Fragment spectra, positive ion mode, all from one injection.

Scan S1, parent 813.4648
85.029 (323) (C4H5O2+) / 95.086 (378) (C7H11+) /
109.102 (381) (C8H13+) / 141.018 (1000) (C6H5O4+) /
147.117 (258) (C11H15+) / 149.133 (544) (C11H17+) /
161.133 (288) (C12H17+) / 163.060 (241) (C6H11O5+) /
175.148 (256) (C13H19+) / 177.164 (243) (C13H21+) /
189.164 (487) (C14H21+) / 201.164 (254) (C15H21+) /
203.180 (267) (C15H23+) / 205.159 (302) (C14H21O+) /
207.175 (340) (C14H23O+) / 215.180 (300) (C16H23+) /
421.347 (450) (C30H45O+) / 439.358 (357) (C30H47O2+)
Interpretation: [M+H]+ of C42H68O15; a weak lead is Kudzusaponin SA1, CC1(C)CC2C3=CCC4C5(C)CCC(OC6OC(C(=O)O)C(O)C(O)C6OC6OC(CO)C(O)C(O)C6O)C(C)(CO)C5CCC4(C)C3(C)CCC2(C)C(O)C1O or something close to it. (p = 0.52). Elutes at 736 s.
Chance of each structure for C42H68O15 [M+H]+: Kudzusaponin SA1, CC1(C)CC2C3=CCC4C5(C)CCC(OC6OC(C(=O)O)C(O)C(O)C6OC6OC(CO)C(O)C(O)C6O)C(C)(CO)C5CCC4(C)C3(C)CCC2(C)C(O)C1O, p=9%; CC1(CO)CCC2(CO)C(O)CC3(C)C(=CCC4C5(C)CCC(OC6OC(C(=O)O)C(O)C(OC7OC(CO)C(O)C(O)C7O)C6O)C(C)(C)C5CCC43C)C2C1, p=5%; not listed, p=86%

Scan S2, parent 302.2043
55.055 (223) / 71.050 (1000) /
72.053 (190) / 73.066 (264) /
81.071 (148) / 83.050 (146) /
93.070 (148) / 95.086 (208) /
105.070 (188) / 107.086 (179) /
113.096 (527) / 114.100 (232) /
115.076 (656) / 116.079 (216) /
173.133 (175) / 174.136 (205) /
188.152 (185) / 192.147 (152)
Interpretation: Small ions: 95.086 C7H11+, 93.070 C7H9+, 83.050 C5H7O+, 81.071 C6H9+, 73.066 C4H9O+, 71.050 C4H7O+, 55.055 C4H7+. No formula scored well. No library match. Elutes at 738 s.

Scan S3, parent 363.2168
93.070 (150) (C7H9+) / 95.086 (170) (C7H11+) /
97.065 (471) (C6H9O+) / 107.086 (156) (C8H11+) /
109.102 (179) (C8H13+) / 121.065 (672) (C8H9O+) /
123.081 (389) (C8H11O+) / 135.081 (139) (C9H11O+) /
159.117 (145) (C12H15+) / 251.047 (1000) /
275.201 (402) (C18H27O2+ loss of C3H4O3) / 281.190 (542) (C20H25O+ loss of CH6O4) /
293.212 (696) (C18H29O3+ loss of C3H2O2) / 299.201 (390) (C20H27O2+ loss of CH2O2 + H2O) /
309.185 (763) (C21H25O2+ loss of 3 H2O) / 327.196 (370) (C21H27O3+ loss of 2 H2O) /
345.207 (754) (C21H29O4+ loss of H2O) / 363.218 (800) (C21H31O5+ (precursor))
Interpretation: Ion C21H31O5+, likely [M+H]+ of C21H30O5; structure open. (p = 0.97). Elutes at 744 s.
Chance of each structure for C21H30O5 [M+H]+: CC12CCC(=O)C=C1CCC1C2C(O)CC2(C=O)C(C(O)CO)CCC12, p=6%; CC12CCC(=O)C=C1CCC1C2C(=O)CC2(C)C1CCC2(O)C(O)CO, p=5%; CC12CCC(=O)C=C1CCC1C2C(O)CC2(C)C(C(O)C(=O)O)CCC12, p=4%; not listed, p=85%

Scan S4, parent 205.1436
57.071 (156) (C4H9+ loss of C6H12O4) / 81.071 (94) (C6H9+ loss of C4H12O4) /
85.102 (1000) (C6H13+ loss of C4H8O4) / 87.045 (413) (C4H7O2+ loss of C6H14O2) /
95.086 (204) (C7H11+ loss of C3H10O4) / 107.086 (79) (C8H11+ loss of C2H10O4) /
109.102 (91) (C8H13+ loss of C2H8O4) / 113.097 (820) (C7H13O+ loss of C3H8O3) /
121.101 (74) (C9H13+ loss of CH8O4) / 131.086 (87) /
131.107 (112) (C7H15O2+ loss of C3H6O2) / 133.101 (70) (C10H13+ loss of H8O4) /
145.101 (99) / 149.023 (120) /
159.117 (104) / 187.133 (235) (C10H19O3+ loss of H2O) /
187.149 (121) / 188.071 (131)
Interpretation: Tentatively [(2R)-2,3-dihydroxypropyl] heptanoate, CCCCCCC(=O)OCC(O)CO (C10H20O4, [M+H]+). (p = 0.65). Elutes at 750 s.
Chance of each structure for C10H20O4 [M+H]+: [(2R)-2,3-dihydroxypropyl] heptanoate, CCCCCCC(=O)OCC(O)CO, p=65%; 1,3-dihydroxypropan-2-yl heptanoate, CCCCCCC(=O)OC(CO)CO, p=9%; 2,3-dihydroxypropyl 4-methylhexanoate, CCC(C)CCC(=O)OCC(O)CO, p=3%; not listed, p=23%

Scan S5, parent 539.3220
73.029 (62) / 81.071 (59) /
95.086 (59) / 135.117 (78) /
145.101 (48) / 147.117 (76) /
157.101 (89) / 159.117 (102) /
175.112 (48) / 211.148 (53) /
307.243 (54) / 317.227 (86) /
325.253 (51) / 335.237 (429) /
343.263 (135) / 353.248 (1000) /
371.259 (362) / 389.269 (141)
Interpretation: Ion C29H47O9+, likely [M+H]+ of C29H46O9; structure open. Some main peaks are unassigned, so the spectrum may be mixed. Elutes at 750 s.

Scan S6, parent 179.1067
57.071 (95) (C4H9+ loss of C7H6O2) / 59.050 (163) (C3H7O+ loss of C8H8O) /
91.055 (100) (C7H7+ loss of C4H8O2) / 95.086 (107) (C7H11+ loss of C4H4O2) /
105.070 (169) (C8H9+ loss of C3H6O2) / 107.050 (175) (C7H7O+ loss of C4H8O) /
109.102 (124) (C8H13+ loss of C3H2O2) / 119.086 (328) (C9H11+ loss of C2H4O2) /
121.065 (161) (C8H9O+ loss of C3H6O) / 121.102 (308) (C9H13+ loss of C2H2O2) /
133.065 (122) (C9H9O+ loss of C2H6O) / 133.101 (303) (C10H13+ loss of CH2O2) /
137.096 (572) (C9H13O+ loss of C2H2O) / 152.107 (104) /
161.060 (893) / 161.096 (488) (C11H13O+ loss of H2O) /
161.133 (199) / 179.107 (1000) (C11H15O2+ (precursor))
Interpretation: Composition C11H15O2+; not identified further. (p = 1.00). Elutes at 752 s.
Chance of each structure for C11H16O3 [M+H-H2O]+: Loliolide, CC1(C)CC(O)CC2(C)OC(=O)C=C12, p=12%; not listed, p=88%

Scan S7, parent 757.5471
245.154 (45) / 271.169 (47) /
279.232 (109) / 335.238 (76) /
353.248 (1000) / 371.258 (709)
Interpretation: Formula candidates: C42H77O11+ (score 0.71, explains 94%). Top candidate: [M+H]+ of C42H76O11. Assuming C42H77O11+: fragments: 371.258 C24H35O3+, 353.248 C24H33O2+, 335.238 C24H31O+, 279.232 C18H31O2+, 271.169 C18H23O2+, 245.154 C16H21O2+. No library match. Elutes at 757 s.

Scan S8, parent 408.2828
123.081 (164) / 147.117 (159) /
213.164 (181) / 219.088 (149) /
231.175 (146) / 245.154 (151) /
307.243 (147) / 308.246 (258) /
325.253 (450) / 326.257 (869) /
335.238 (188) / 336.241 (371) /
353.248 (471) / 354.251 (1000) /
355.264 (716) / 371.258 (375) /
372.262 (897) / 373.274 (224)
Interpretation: Composition C24H39O5+; not identified further. The selected precursor is its M+1 isotope peak. Elutes at 760 s.

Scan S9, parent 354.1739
81.071 (43) (C6H9+) / 107.086 (188) (C8H11+) /
109.102 (45) (C8H13+) / 121.102 (69) (C9H13+) /
122.027 (139) (C3H8NO2S+) / 123.081 (46) (C8H11O+) /
133.101 (762) (C10H13+) / 135.081 (56) (C9H11O+) /
137.096 (395) (C9H13O+) / 149.133 (90) (C11H17+) /
164.038 (90) (C5H10NO3S+ loss of C13H18O) / 173.133 (88) (C13H17+ loss of C5H11NO4S) /
191.143 (1000) (C13H19O+ loss of C5H9NO3S)
Interpretation: Ion C18H28NO4S+, likely [M+H]+ of C18H27NO4S; structure open. (p = 0.82). Elutes at 760 s.

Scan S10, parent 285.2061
71.086 (446) (C5H11+) / 81.071 (259) (C6H9+) /
95.086 (418) (C7H11+ loss of C9H18O4) / 97.065 (470) (C6H9O+ loss of C10H20O3) /
99.081 (847) (C6H11O+ loss of C10H18O3) / 107.086 (1000) (C8H11+ loss of C8H18O4) /
109.065 (245) (C7H9O+ loss of C9H20O3) / 109.102 (326) (C8H13+ loss of C8H16O4) /
111.081 (253) (C7H11O+ loss of C9H18O3) / 113.060 (448) (C6H9O2+ loss of C10H20O2) /
119.086 (406) (C9H11+ loss of C7H18O4) / 121.102 (421) (C9H13+ loss of C7H16O4) /
123.081 (401) (C8H11O+ loss of C8H18O3) / 133.101 (510) (C10H13+ loss of C6H16O4) /
163.112 (250) / 203.180 (777) (C15H23+ loss of CH6O4) /
221.154 (305) (C14H21O2+ loss of C2H8O2) / 249.185 (354) (C16H25O2+ loss of 2 H2O)
Interpretation: Ion C16H29O4+, likely [M+H]+ of C16H28O4; structure open. (p = 0.78). Elutes at 762 s.

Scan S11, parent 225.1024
81.071 (43) (C6H9+ loss of C8H4N2O) / 95.086 (67) /
106.066 (213) (C7H8N+ loss of C7H5NO) / 109.102 (62) /
119.086 (47) / 121.102 (58) /
123.117 (41) / 132.045 (1000) (C8H6NO+ loss of C6H7N) /
137.096 (60) / 165.091 (57) /
179.107 (52) / 207.138 (54) /
225.102 (629) (C14H13N2O+ (precursor))
Interpretation: Best ion formula, uncertain: C14H13N2O+. (p = 0.59). Elutes at 763 s.

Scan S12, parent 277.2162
67.055 (192) (C5H7+) / 79.055 (202) (C6H7+ loss of C12H22O2) /
81.071 (277) (C6H9+ loss of C12H20O2) / 93.070 (372) (C7H9+ loss of C11H20O2) /
95.086 (257) (C7H11+ loss of C11H18O2) / 107.086 (296) (C8H11+ loss of C10H18O2) /
109.102 (206) (C8H13+ loss of C10H16O2) / 121.102 (295) (C9H13+ loss of C9H16O2) /
133.101 (200) (C10H13+ loss of C8H16O2) / 135.117 (338) (C10H15+ loss of C8H14O2) /
149.133 (188) (C11H17+ loss of C7H12O2) / 163.112 (192) (C11H15O+ loss of C7H14O) /
165.091 (215) (C10H13O2+ loss of C8H16) / 215.107 (206) /
231.138 (956) / 241.123 (306) /
259.133 (640) / 277.216 (1000) (C18H29O2+ (precursor))
Interpretation: Composition C18H29O2+; not identified further. (p = 1.00). Elutes at 763 s.

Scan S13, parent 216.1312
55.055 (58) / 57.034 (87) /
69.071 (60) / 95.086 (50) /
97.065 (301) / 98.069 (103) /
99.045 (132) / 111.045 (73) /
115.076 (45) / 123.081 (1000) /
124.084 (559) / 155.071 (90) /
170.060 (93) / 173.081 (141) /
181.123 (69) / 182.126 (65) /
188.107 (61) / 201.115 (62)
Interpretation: Ion C11H19O4+, likely [M+H]+ of C11H18O4; structure open. The selected precursor is its M+1 isotope peak. (p = 0.88). Elutes at 771 s.

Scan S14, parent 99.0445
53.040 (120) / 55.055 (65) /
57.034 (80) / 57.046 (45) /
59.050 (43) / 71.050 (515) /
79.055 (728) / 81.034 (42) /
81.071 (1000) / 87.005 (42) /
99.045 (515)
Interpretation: Best ion formula, uncertain: C5H7O2+. Elutes at 772 s.

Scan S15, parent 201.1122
55.055 (163) (C4H7+ loss of C6H10O4) / 67.055 (140) (C5H7+ loss of C5H10O4) /
71.050 (179) (C4H7O+ loss of C6H10O3) / 71.086 (668) (C5H11+ loss of C5H6O4) /
73.066 (154) (C4H9O+ loss of C6H8O3) / 81.071 (981) (C6H9+ loss of C4H8O4) /
83.086 (431) (C6H11+ loss of C4H6O4) / 95.086 (979) (C7H11+ loss of C3H6O4) /
97.102 (247) (C7H13+ loss of C3H4O4) / 99.081 (664) (C6H11O+ loss of C4H6O3) /
105.070 (172) (C8H9+ loss of C2H8O4) / 107.086 (328) (C8H11+ loss of C2H6O4) /
109.102 (122) (C8H13+ loss of C2H4O4) / 121.102 (133) (C9H13+ loss of CH4O4) /
137.133 (1000) / 147.117 (527) /
155.143 (151) / 201.114 (230) (C10H17O4+ (precursor))
Interpretation: Composition C10H17O4+; not identified further. (p = 0.99). Elutes at 780 s.

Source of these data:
Organism: Mus musculus
Acquired on: Q-Exactive
Study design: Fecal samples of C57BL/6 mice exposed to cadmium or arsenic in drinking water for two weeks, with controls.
Medium: drinking water
Material: feces
Time: 2 weeks exposure
Method: nanoLC Q-Exactive positive DDA
Strain: C57BL/6
Data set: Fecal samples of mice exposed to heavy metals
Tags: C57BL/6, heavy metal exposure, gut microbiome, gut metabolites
